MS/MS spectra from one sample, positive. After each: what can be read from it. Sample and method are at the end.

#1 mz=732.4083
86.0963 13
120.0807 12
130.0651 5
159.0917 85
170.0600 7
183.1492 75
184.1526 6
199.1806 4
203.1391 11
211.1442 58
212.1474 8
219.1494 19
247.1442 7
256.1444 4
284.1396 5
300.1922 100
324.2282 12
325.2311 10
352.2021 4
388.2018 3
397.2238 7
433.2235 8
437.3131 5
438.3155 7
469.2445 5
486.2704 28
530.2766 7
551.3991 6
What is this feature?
Best ion formula, uncertain: C39H54N7O7+. Observed at 375 s.
Peak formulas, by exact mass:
  m/z 86.0963 C5H12N+
  m/z 120.0807 C8H10N+
  m/z 130.0651 C9H8N+
  m/z 159.0917 C10H11N2+
  m/z 170.0600 C11H8NO+
  m/z 183.1492 C10H19N2O+
  m/z 199.1806 C11H23N2O+
  m/z 203.1391 C9H19N2O3+
  m/z 211.1442 C11H19N2O2+
  m/z 219.1494 C13H19N2O+
  m/z 247.1442 C14H19N2O2+
  m/z 284.1396 C16H18N3O2+
  m/z 324.2282 C17H30N3O3+
  m/z 437.3131 C23H41N4O4+
  m/z 438.3155 C32H40N+
  m/z 469.2445 C25H33N4O5+
  m/z 486.2704 C25H36N5O5+
  m/z 530.2766 C30H36N5O4+

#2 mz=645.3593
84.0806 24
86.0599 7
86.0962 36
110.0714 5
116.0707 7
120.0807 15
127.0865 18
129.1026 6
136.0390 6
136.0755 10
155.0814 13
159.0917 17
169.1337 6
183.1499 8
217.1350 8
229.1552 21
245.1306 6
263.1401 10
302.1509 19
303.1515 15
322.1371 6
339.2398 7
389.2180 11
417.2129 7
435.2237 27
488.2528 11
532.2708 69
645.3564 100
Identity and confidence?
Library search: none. Formula: undetermined. Small ions: 169.1337 C9H17N2O+, 159.0917 C10H11N2+, 155.0814 C7H11N2O2+, 136.0755 C8H10NO+, 129.1026 C6H13N2O+, 127.0865 C6H11N2O+, 120.0807 C8H10N+, 116.0707 C5H10NO2+, 110.0714 C5H8N3+, 86.0962 C5H12N+, 86.0599 C4H8NO+, 84.0806 C5H10N+. Observed at 349 s.

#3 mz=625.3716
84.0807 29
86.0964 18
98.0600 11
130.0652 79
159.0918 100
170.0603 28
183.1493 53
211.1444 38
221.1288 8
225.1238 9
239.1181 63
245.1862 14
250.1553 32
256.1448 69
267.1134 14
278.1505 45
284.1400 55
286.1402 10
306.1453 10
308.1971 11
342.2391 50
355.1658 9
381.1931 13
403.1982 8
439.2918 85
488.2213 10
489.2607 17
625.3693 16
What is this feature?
Best ion formula, uncertain: C33H49N6O6+. Observed at 361 s.
Possible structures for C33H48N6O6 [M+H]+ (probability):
  0.11 CC(C)CC(NC(=O)C1CCCN1C(=O)C(CC(C)C)NC(=O)C1CCCN1C(=O)C(N)Cc1c[nH]c2ccccc12)C(=O)O (in silico)
  0.03 CC(C)CC(NC(=O)C1CCCN1C(=O)C(CC(C)C)NC(=O)C(N)Cc1c[nH]c2ccccc12)C(=O)N1CCCC1C(=O)O
  0.86 none of these
Peak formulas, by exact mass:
  m/z 84.0807 C5H10N+
  m/z 86.0964 C5H12N+
  m/z 98.0600 C5H8NO+
  m/z 130.0652 C9H8N+
  m/z 159.0918 C10H11N2+
  m/z 170.0603 C11H8NO+
  m/z 183.1493 C10H19N2O+
  m/z 211.1444 C11H19N2O2+
  m/z 221.1288 C12H17N2O2+
  m/z 225.1238 C11H17N2O3+
  m/z 239.1181 C15H15N2O+
  m/z 245.1862 C12H25N2O3+
  m/z 250.1553 C13H20N3O2+
  m/z 256.1448 C15H18N3O+
  m/z 267.1134 C16H15N2O2+
  m/z 278.1505 C14H20N3O3+
  m/z 284.1400 C16H18N3O2+
  m/z 286.1402 C12H20N3O5+
  m/z 306.1453 C15H20N3O4+
  m/z 308.1971 C16H26N3O3+
  m/z 342.2391 C17H32N3O4+
  m/z 355.1658 C20H23N2O4+
  m/z 381.1931 C21H25N4O3+
  m/z 403.1982 C20H27N4O5+
  m/z 439.2918 C22H39N4O5+
  m/z 489.2607 C29H35N3O4+•
  m/z 625.3693 C33H49N6O6+ (precursor)

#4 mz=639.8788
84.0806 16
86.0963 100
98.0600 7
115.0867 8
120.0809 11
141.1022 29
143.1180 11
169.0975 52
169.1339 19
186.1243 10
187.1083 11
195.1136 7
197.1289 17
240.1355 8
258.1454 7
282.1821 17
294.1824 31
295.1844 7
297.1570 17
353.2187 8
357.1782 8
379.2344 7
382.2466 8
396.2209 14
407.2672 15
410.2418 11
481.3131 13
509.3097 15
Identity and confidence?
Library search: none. Formula: undetermined. Small ions: 169.1339 C9H17N2O+, 169.0975 C8H13N2O2+, 143.1180 C7H15N2O+, 141.1022 C7H13N2O+, 120.0809 C8H10N+, 115.0867 C5H11N2O+, 98.0600 C5H8NO+, 86.0963 C5H12N+, 84.0806 C5H10N+. Observed at 349 s.

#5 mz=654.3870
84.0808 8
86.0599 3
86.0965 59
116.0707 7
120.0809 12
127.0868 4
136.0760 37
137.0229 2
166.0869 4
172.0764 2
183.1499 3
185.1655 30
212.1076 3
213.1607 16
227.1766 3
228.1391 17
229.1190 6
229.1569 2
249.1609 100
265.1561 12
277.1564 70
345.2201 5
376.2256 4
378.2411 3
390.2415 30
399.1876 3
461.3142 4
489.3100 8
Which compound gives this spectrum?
Best ion formula, uncertain: C35H52N5O7+. Observed at 364 s.
Possible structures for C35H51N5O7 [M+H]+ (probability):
  0.11 CCC(C)C(NC(=O)C(CC(C)C)NC(=O)C(Cc1ccc(O)cc1)NC(=O)C(NC(=O)C(N)Cc1ccccc1)C(C)C)C(=O)O
  0.08 CC(C)CC(N)C(=O)NC(Cc1ccc(O)cc1)C(=O)NC(CC(C)C)C(=O)NC(Cc1ccccc1)C(=O)NC(C(=O)O)C(C)C (in silico)
  0.81 none of these
Peak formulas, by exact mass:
  m/z 84.0808 C5H10N+
  m/z 86.0965 C5H12N+
  m/z 116.0707 C5H10NO2+
  m/z 120.0809 C8H10N+
  m/z 136.0760 C8H10NO+
  m/z 185.1655 C10H21N2O+
  m/z 213.1607 C11H21N2O2+
  m/z 228.1391 C15H18NO+
  m/z 229.1190 C10H17N2O4+
  m/z 249.1609 C14H21N2O2+
  m/z 277.1564 C18H19N3+•

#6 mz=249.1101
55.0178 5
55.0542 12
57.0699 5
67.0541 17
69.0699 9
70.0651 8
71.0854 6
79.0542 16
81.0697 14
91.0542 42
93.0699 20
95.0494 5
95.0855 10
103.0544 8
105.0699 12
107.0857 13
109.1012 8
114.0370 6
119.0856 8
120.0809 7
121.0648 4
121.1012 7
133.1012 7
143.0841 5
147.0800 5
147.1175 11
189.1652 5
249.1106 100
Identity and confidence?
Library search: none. Formula: undetermined. Small ions: 147.1175 C11H15+, 133.1012 C10H13+, 121.1012 C9H13+, 121.0648 C8H9O+, 120.0809 C8H10N+, 119.0856 C9H11+, 109.1012 C8H13+, 107.0857 C8H11+, 105.0699 C8H9+, 95.0855 C7H11+, 95.0494 C6H7O+, 93.0699 C7H9+, 91.0542 C7H7+, 81.0697 C6H9+, 79.0542 C6H7+, 71.0854 C5H11+, 70.0651 C4H8N+, 69.0699 C5H9+, 67.0541 C5H7+, 57.0699 C4H9+, 55.0542 C4H7+, 55.0178 C3H3O+. Observed at 370 s.

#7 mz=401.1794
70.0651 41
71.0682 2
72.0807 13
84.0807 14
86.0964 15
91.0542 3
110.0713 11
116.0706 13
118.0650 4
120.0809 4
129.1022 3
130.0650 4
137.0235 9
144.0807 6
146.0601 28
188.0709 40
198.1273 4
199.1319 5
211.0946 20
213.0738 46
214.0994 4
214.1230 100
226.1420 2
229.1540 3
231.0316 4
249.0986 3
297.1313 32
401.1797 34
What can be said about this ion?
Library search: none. Formula: undetermined. Small ions: 144.0807 C10H10N+, 116.0706 C5H10NO2+, 110.0713 C5H8N3+, 86.0964 C5H12N+, 84.0807 C5H10N+, 72.0807 C4H10N+, 70.0651 C4H8N+. Observed at 353 s.

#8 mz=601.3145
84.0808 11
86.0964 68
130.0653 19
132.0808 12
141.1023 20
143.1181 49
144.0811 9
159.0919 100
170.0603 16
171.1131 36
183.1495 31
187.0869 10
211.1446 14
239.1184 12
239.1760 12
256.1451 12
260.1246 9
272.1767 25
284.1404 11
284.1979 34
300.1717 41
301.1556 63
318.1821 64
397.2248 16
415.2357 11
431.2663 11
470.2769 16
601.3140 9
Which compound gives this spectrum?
Best ion formula, uncertain: C33H41N6O5+. Observed at 372 s.
Peak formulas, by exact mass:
  m/z 84.0808 C5H10N+
  m/z 86.0964 C5H12N+
  m/z 130.0653 C9H8N+
  m/z 132.0808 C9H10N+
  m/z 141.1023 C7H13N2O+
  m/z 143.1181 C7H15N2O+
  m/z 144.0811 C10H10N+
  m/z 159.0919 C10H11N2+
  m/z 170.0603 C11H8NO+
  m/z 171.1131 C8H15N2O2+
  m/z 183.1495 C10H19N2O+
  m/z 187.0869 C11H11N2O+
  m/z 211.1446 C11H19N2O2+
  m/z 239.1184 C15H15N2O+
  m/z 239.1760 C13H23N2O2+
  m/z 256.1451 C15H18N3O+
  m/z 260.1246 C10H18N3O5+
  m/z 272.1767 C16H22N3O+
  m/z 284.1404 C16H18N3O2+
  m/z 284.1979 C14H26N3O3+
  m/z 300.1717 C17H22N3O2+
  m/z 301.1556 C17H21N2O3+
  m/z 318.1821 C17H24N3O3+
  m/z 431.2663 C23H35N4O4+
  m/z 470.2769 C25H36N5O4+
  m/z 601.3140 C33H41N6O5+ (precursor)

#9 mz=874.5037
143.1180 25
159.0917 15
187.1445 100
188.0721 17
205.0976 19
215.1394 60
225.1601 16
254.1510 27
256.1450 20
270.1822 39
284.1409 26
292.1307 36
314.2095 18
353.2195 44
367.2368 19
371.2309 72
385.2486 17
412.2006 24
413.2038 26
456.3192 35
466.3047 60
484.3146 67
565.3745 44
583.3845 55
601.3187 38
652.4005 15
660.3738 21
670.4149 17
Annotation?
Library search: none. Formula: undetermined. Small ions: 159.0917 C10H11N2+, 143.1180 C7H15N2O+. Observed at 352 s.

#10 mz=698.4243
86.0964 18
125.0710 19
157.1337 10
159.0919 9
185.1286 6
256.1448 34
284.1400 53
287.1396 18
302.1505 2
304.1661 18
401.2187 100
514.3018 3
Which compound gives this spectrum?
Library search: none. Candidate ion formulas, none certain: C35H60N3O11+ 0.12. Small ions: 159.0919 C10H11N2+, 157.1337 C8H17N2O+, 125.0710 C6H9N2O+, 86.0964 C5H12N+. Observed at 383 s.

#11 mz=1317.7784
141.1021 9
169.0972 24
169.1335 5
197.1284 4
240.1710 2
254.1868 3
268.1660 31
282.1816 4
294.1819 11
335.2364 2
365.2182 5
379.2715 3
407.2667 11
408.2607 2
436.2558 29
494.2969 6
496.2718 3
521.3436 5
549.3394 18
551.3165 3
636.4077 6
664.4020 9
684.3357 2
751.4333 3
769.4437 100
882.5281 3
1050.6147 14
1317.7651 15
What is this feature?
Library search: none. Formula: undetermined. Small ions: 169.0972 C8H13N2O2+, 141.1021 C7H13N2O+. Observed at 360 s.

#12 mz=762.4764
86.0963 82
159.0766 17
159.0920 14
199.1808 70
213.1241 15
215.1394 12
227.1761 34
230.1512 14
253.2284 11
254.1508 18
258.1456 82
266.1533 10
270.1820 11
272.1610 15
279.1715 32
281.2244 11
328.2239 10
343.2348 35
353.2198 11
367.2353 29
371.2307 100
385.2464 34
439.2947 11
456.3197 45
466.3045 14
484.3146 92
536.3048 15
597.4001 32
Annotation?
Ion C38H64N7O9+, likely [M+H]+ of C38H63N7O9; structure open. Observed at 360 s.
Possible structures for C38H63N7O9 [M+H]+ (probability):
  0.21 CC(C)CC(N)C(=O)NC(CO)C(=O)NCC(=O)NC(CC(C)C)C(=O)NC(CC(C)C)C(=O)NC(Cc1ccccc1)C(=O)NC(CC(C)C)C(=O)O
  0.79 none of these
Peak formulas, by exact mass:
  m/z 86.0963 C5H12N+
  m/z 159.0766 C6H11N2O3+
  m/z 159.0920 C10H11N2+
  m/z 199.1808 C11H23N2O+
  m/z 213.1241 C10H17N2O3+
  m/z 215.1394 C10H19N2O3+
  m/z 227.1761 C12H23N2O2+
  m/z 253.2284 C15H29N2O+
  m/z 254.1508 C12H20N3O3+
  m/z 266.1533 C18H20NO+
  m/z 270.1820 C13H24N3O3+
  m/z 279.1715 C15H23N2O3+
  m/z 343.2348 C16H31N4O4+
  m/z 439.2947 C27H39N2O3+
  m/z 536.3048 C21H42N7O9+

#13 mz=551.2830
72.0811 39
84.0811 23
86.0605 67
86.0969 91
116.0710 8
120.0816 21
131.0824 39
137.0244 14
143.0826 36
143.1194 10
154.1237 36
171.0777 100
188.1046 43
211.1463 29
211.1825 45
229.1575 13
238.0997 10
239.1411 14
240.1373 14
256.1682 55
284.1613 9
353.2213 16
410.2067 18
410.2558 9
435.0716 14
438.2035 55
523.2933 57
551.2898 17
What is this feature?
Ion C25H39N6O8+, likely [M+H]+ of C25H38N6O8; structure open. Class: Carboxylic acids and derivatives. Observed at 357 s.
Peak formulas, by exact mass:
  m/z 72.0811 C4H10N+
  m/z 84.0811 C5H10N+
  m/z 86.0605 C4H8NO+
  m/z 86.0969 C5H12N+
  m/z 116.0710 C5H10NO2+
  m/z 120.0816 C8H10N+
  m/z 131.0824 C5H11N2O2+
  m/z 137.0244 C7H5O3+
  m/z 154.1237 C9H16NO+
  m/z 229.1575 C14H19N3+•
  m/z 239.1411 C15H17N3+•
  m/z 240.1373 C14H16N4+•
  m/z 256.1682 C15H20N4+•
  m/z 284.1613 C13H22N3O4+
  m/z 410.2067 C23H28N3O4+
  m/z 410.2558 C23H32N5O2+
  m/z 438.2035 C24H28N3O5+

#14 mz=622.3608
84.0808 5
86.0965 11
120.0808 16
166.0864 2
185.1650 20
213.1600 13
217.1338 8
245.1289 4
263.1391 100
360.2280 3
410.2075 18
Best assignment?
Best ion formula, uncertain: C34H48N5O6+. Observed at 382 s.
Peak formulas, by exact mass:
  m/z 84.0808 C5H10N+
  m/z 86.0965 C5H12N+
  m/z 120.0808 C8H10N+
  m/z 185.1650 C10H21N2O+
  m/z 213.1600 C11H21N2O2+
  m/z 217.1338 C13H17N2O+
  m/z 245.1289 C14H17N2O2+
  m/z 263.1391 C14H19N2O3+
  m/z 410.2075 C23H28N3O4+

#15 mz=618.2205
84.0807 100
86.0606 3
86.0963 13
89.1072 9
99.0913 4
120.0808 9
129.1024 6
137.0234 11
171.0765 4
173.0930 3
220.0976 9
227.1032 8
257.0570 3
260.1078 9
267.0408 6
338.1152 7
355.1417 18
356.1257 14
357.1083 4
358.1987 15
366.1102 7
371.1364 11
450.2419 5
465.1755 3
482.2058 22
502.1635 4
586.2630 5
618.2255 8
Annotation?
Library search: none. Formula: undetermined. Small ions: 129.1024 C6H13N2O+, 120.0808 C8H10N+, 89.1072 C4H13N2+, 86.0963 C5H12N+, 84.0807 C5H10N+. Observed at 374 s.

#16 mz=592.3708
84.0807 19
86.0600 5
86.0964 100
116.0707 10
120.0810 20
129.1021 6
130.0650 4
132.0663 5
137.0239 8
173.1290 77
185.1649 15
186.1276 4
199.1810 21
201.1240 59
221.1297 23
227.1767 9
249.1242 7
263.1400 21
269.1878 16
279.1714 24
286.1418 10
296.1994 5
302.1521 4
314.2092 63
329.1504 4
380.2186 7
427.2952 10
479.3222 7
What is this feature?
Ion C30H50N5O7+, likely [M+H]+ of C30H49N5O7; structure open. Observed at 379 s.
Peak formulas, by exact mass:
  m/z 84.0807 C5H10N+
  m/z 86.0600 C4H8NO+
  m/z 86.0964 C5H12N+
  m/z 116.0707 C5H10NO2+
  m/z 120.0810 C8H10N+
  m/z 129.1021 C6H13N2O+
  m/z 130.0650 C9H8N+
  m/z 132.0663 C5H10NO3+
  m/z 137.0239 C7H5O3+
  m/z 173.1290 C8H17N2O2+
  m/z 185.1649 C10H21N2O+
  m/z 186.1276 C13H16N+
  m/z 199.1810 C11H23N2O+
  m/z 201.1240 C9H17N2O3+
  m/z 249.1242 C13H17N2O3+
  m/z 263.1400 C14H19N2O3+
  m/z 269.1878 C17H23N3+•
  m/z 279.1714 C15H23N2O3+
  m/z 329.1504 C18H21N2O4+
  m/z 380.2186 C19H30N3O5+
  m/z 427.2952 C26H39N2O3+
  m/z 479.3222 C25H43N4O5+

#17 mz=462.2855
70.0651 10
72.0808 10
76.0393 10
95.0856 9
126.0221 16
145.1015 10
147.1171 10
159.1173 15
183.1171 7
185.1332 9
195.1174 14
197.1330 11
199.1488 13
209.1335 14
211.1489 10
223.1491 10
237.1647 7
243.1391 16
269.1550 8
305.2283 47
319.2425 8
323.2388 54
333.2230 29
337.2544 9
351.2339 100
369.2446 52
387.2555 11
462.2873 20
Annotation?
Ion C26H40NO6+, likely [M+H]+ of C26H39NO6; structure open. Observed at 367 s.

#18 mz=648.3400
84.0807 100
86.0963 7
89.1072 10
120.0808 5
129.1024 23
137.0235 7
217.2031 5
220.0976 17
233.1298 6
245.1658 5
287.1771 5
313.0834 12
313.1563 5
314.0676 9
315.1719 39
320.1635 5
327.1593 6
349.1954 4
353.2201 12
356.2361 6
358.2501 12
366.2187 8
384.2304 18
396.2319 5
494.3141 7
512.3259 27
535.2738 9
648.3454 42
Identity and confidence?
Best ion formula, uncertain: C35H46N5O7+. Observed at 371 s.
Possible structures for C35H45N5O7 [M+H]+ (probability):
  0.14 COC(=O)C1CC=CCc2ccc3c(c2)c2cc(ccc2n3C(=O)OC(C)(C)C)CC(NC(C)=O)C(=O)NC(CCCCN)C(=O)N1
  0.86 none of these
Peak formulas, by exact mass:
  m/z 84.0807 C5H10N+
  m/z 86.0963 C5H12N+
  m/z 89.1072 C4H13N2+
  m/z 120.0808 C8H10N+
  m/z 129.1024 C6H13N2O+
  m/z 137.0235 C7H5O3+
  m/z 217.2031 C10H25N4O+
  m/z 220.0976 C12H14NO3+
  m/z 245.1658 C15H21N2O+
  m/z 315.1719 C21H21N3+•
  m/z 356.2361 C26H30N+
  m/z 358.2501 C21H32N3O2+
  m/z 366.2187 C22H28N3O2+
  m/z 396.2319 C28H30NO+
  m/z 512.3259 C33H42N3O2+
  m/z 648.3454 C35H46N5O7+ (precursor)

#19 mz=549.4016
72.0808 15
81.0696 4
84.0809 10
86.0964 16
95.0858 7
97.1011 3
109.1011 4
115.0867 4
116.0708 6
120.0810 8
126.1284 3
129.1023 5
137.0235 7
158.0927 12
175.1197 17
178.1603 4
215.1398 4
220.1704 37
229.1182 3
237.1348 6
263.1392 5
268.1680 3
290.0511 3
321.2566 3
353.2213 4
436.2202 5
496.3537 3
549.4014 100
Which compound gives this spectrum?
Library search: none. Candidate ion formulas, none certain: C30H53N4O5+ 0.14. Small ions: 158.0927 C6H12N3O2+, 129.1023 C6H13N2O+, 126.1284 C8H16N+, 120.0810 C8H10N+, 116.0708 C5H10NO2+, 115.0867 C5H11N2O+, 109.1011 C8H13+, 97.1011 C7H13+, 95.0858 C7H11+, 86.0964 C5H12N+, 84.0809 C5H10N+, 81.0696 C6H9+, 72.0808 C4H10N+. Observed at 380 s.

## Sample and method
Species: Burkholderia
MS platform: Orbitrap ID-X
Study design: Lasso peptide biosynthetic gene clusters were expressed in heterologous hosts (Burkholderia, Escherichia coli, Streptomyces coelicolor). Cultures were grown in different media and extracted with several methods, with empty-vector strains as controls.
Sample metadata: method: Orbitrap ID-X LC-MS/MS; extract: butanol; medium: 2S4G
Project: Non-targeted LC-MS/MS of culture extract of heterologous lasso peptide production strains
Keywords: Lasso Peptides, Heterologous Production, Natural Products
